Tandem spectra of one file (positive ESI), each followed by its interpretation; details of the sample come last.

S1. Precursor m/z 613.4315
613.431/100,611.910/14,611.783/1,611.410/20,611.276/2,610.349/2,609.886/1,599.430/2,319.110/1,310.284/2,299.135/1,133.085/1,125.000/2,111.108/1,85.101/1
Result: Ion formula C32H62NaO9+; adduct and structure open. Another ion of the same compound would help confirm this. RT = 8.5 min

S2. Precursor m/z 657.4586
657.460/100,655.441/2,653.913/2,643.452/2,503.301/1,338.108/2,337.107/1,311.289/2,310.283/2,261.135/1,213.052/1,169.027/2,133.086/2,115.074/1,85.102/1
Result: Ion formula C34H66NaO10+; adduct and structure open. Another ion of the same compound would help confirm this. RT = 8.5 min

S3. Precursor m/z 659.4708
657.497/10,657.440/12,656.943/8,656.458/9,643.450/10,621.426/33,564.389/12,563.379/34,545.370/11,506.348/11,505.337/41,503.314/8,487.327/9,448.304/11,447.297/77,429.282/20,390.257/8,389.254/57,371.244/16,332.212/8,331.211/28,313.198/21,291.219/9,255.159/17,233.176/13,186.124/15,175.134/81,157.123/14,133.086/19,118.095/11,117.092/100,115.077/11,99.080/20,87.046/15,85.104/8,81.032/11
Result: Low-mass fragments fit 87.046 C4H7O2+. Ranked ion formulas (unconfirmed): C36H67O10+ (score 0.27, explains 91%). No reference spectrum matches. RT = 8.8 min

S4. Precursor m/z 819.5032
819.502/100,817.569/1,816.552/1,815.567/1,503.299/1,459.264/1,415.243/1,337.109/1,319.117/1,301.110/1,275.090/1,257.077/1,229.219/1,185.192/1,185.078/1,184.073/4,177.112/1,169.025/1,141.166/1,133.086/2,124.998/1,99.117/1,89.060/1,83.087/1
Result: Low-mass fragments fit 141.166 C10H21+, 99.117 C7H15+, 89.060 C4H9O2+, 83.087 C6H11+. Possible markers: 89.060 (polyethylene glycol unit). No confident formula. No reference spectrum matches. RT = 8.6 min

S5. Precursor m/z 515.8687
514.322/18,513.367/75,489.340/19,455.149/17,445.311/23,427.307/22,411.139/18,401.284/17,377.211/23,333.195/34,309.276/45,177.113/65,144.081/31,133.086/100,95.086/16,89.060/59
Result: Low-mass fragments fit 95.086 C7H11+, 89.060 C4H9O2+. Possible markers: 89.060 (polyethylene glycol unit). No confident formula. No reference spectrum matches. RT = 8.5 min

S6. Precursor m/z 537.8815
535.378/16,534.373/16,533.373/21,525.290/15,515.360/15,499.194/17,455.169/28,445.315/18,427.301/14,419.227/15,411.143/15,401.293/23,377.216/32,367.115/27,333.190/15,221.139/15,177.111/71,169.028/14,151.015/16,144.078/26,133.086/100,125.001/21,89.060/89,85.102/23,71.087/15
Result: Low-mass fragments fit 89.060 C4H9O2+, 85.102 C6H13+, 71.087 C5H11+. Possible markers: 89.060 (polyethylene glycol unit). No confident formula. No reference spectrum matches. RT = 8.5 min

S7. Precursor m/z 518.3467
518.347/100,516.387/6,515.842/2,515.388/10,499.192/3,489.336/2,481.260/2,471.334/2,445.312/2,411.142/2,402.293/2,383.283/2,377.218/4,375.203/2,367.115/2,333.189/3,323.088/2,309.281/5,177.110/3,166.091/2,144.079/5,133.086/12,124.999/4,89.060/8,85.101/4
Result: Low-mass fragments fit 89.060 C4H9O2+, 85.101 C6H13+. Possible markers: 89.060 (polyethylene glycol unit). No confident formula. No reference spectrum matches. RT = 8.5 min

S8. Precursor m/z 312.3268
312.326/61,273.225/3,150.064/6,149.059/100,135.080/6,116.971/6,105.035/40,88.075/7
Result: Ion formula C20H42NO+; adduct and structure open. A better scan would help confirm this. RT = 8.9 min

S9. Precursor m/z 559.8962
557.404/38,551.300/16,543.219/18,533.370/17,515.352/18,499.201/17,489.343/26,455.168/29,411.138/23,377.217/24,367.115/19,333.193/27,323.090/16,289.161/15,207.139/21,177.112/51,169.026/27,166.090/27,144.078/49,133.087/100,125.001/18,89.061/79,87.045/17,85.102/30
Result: Low-mass fragments fit 89.061 C4H9O2+, 87.045 C4H7O2+, 85.102 C6H13+. Possible markers: 89.061 (polyethylene glycol unit). No confident formula. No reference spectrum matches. RT = 8.5 min

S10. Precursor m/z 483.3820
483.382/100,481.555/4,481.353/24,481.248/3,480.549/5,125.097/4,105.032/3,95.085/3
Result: Ion formula C30H52NaO3+; adduct and structure open. A better scan would help confirm this. RT = 8.6 min

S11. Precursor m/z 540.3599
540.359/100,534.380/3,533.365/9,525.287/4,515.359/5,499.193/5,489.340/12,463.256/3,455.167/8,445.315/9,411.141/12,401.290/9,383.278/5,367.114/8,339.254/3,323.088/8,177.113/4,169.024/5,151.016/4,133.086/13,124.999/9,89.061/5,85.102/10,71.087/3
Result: Low-mass fragments fit 89.061 C4H9O2+, 85.102 C6H13+, 71.087 C5H11+. Possible markers: 89.061 (polyethylene glycol unit). No confident formula. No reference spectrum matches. RT = 8.5 min

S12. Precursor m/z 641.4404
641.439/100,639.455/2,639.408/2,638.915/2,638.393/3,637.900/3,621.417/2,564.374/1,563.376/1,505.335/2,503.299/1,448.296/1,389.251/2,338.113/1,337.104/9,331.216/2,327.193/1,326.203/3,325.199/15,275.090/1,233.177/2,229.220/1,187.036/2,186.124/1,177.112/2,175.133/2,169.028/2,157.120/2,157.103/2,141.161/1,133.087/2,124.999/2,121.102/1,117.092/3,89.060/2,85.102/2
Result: Low-mass fragments fit 121.102 C9H13+, 89.060 C4H9O2+, 85.102 C6H13+. No confident formula. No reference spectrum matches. RT = 8.6 min

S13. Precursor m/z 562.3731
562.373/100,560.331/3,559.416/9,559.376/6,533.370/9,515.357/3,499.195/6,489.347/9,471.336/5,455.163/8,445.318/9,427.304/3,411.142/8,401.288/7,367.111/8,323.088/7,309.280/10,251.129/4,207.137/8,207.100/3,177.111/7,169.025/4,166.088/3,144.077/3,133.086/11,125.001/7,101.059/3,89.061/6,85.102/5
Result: Low-mass fragments fit 89.061 C4H9O2+, 85.102 C6H13+. Possible markers: 89.061 (polyethylene glycol unit). Ranked ion formulas (unconfirmed): C32H52NO7+ (score 0.12, explains 60%). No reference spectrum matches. RT = 8.5 min

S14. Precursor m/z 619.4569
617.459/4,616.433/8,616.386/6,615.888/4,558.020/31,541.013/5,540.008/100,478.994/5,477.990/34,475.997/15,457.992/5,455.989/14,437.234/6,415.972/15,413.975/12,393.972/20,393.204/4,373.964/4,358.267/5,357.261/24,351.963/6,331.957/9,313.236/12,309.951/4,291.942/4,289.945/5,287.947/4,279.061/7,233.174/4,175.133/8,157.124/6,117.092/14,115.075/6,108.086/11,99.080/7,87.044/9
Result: Low-mass fragments fit 157.124 C9H17O2+, 87.044 C4H7O2+. No confident formula. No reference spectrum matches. RT = 8.6 min

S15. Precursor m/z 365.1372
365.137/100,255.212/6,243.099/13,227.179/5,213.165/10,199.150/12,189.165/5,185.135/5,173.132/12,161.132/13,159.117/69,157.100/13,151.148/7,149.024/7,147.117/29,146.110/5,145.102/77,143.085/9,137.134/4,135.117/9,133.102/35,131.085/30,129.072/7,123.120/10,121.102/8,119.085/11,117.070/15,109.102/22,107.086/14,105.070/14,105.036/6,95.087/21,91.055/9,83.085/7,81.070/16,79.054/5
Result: Best ion formula, uncertain: C22H21O5+. RT = 8.7 min.
Peak assignments: 79.054 C6H7+; 81.070 C6H9+; 83.085 C6H11+; 91.055 C7H7+; 95.087 C7H11+; 105.070 C8H9+; 107.086 C8H11+; 109.102 C8H13+; 117.070 C9H9+; 119.085 C9H11+; 121.102 C9H13+; 129.072 C10H9+; 131.085 C10H11+; 133.102 C10H13+; 135.117 C10H15+; 143.085 C11H11+; 145.102 C11H13+; 147.117 C11H15+; 149.024 C8H5O3+; 157.100 C12H13+; 159.117 C12H15+; 243.099 C15H15O3+ (C7H6O2 lost); 365.137 C22H21O5+ precursor

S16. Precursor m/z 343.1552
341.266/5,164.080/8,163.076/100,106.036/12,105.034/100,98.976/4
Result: Tentatively Di(propylene glycol) dibenzoate, CC(COCC(C)OC(=O)c1ccccc1)OC(=O)c1ccccc1 (C20H22O5, [M+H]+). Likely class: Benzene and substituted derivatives. RT = 8.9 min.
Peak assignments: 105.034 C7H5O+; 163.076 C10H11O2+ (C10H12O3 lost)
Possible structures for C20H22O5 [M+H]+ (probability): Di(propylene glycol) dibenzoate, CC(COCC(C)OC(=O)c1ccccc1)OC(=O)c1ccccc1, p=0.61; 2-(2-benzoyloxypropoxy)propyl benzoate, CC(COC(=O)c1ccccc1)OCC(C)OC(=O)c1ccccc1, p=0.11; 3-(3-benzoyloxypropoxy)propyl benzoate, O=C(OCCCOCCCOC(=O)c1ccccc1)c1ccccc1, p=0.10; 2-(1-benzoyloxypropan-2-yloxy)propyl benzoate, CC(COC(=O)c1ccccc1)OC(C)COC(=O)c1ccccc1, p=0.09; none of these, p=0.09

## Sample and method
Source: Homo sapiens
Mass spectrometer: maXis
Preparation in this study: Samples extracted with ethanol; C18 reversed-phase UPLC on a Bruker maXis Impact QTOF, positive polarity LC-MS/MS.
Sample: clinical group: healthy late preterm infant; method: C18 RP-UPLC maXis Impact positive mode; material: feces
